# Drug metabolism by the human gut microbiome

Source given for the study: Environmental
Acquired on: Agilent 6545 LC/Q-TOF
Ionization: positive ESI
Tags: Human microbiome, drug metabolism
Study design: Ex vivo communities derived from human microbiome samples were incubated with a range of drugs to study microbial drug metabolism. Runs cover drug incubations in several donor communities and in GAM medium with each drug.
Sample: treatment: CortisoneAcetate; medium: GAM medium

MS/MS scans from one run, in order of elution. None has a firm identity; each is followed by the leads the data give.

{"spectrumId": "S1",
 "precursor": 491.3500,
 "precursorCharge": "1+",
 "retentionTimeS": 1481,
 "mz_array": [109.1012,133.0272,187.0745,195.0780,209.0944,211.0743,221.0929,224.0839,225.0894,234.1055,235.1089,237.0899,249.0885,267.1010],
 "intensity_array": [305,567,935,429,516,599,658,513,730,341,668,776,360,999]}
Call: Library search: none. Candidate ion formulas, none certain: C25H51N2O5S+ (100% of fragment height). Low-mass fragments fit 109.1012 C8H13+.

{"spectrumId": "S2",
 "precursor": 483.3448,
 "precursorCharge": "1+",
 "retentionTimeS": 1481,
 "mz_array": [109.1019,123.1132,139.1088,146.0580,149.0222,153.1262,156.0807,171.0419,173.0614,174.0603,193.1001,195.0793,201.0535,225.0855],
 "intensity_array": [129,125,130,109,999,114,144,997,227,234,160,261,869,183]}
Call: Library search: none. Formula: undetermined. Low-mass fragments fit 156.0807 C11H10N+.

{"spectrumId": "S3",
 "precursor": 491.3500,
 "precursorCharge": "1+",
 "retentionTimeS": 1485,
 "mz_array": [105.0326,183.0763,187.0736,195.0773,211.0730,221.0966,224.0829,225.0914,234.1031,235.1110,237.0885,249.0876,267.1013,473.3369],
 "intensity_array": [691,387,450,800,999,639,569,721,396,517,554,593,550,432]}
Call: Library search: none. Formula: undetermined. Mass differences fit H2O to 473.3369.

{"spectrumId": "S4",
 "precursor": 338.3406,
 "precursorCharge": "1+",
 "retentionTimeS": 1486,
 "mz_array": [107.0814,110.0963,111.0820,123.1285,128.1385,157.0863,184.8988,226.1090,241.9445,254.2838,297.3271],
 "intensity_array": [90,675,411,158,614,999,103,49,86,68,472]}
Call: Tentative composition C22H44NO+. Much of the strong signal is not assigned to this ion.

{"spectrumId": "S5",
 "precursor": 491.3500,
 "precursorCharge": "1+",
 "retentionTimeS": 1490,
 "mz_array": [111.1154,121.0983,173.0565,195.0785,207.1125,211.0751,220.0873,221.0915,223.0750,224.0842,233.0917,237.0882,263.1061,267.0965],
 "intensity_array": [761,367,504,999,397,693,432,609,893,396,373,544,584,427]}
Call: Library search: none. Formula: undetermined. Low-mass fragments fit 111.1154 C8H15+.

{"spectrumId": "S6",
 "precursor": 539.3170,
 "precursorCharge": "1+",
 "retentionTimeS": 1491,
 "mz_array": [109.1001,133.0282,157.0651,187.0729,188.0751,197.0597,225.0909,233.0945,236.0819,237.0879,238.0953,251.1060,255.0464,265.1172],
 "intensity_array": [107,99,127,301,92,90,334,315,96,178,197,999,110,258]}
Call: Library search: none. Formula: undetermined. Low-mass fragments fit 109.1001 C8H13+.

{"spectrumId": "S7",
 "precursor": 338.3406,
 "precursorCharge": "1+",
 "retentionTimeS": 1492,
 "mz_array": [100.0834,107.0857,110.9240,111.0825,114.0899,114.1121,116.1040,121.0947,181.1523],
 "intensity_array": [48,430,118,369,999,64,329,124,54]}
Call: Tentatively the lipid FA 22:1 amide (C22H43NO, [M+H]+). (p = 0.52).
Assigned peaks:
  107.0857 C8H11+
  114.0899 C6H12NO+

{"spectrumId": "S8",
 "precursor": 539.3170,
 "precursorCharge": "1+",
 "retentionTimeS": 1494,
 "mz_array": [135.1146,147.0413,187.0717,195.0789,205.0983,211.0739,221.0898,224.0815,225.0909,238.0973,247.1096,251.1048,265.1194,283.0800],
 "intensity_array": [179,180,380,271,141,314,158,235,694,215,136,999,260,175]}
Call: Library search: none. Candidate ion formulas, none certain: C27H48NaO9+ (92% of fragment height).
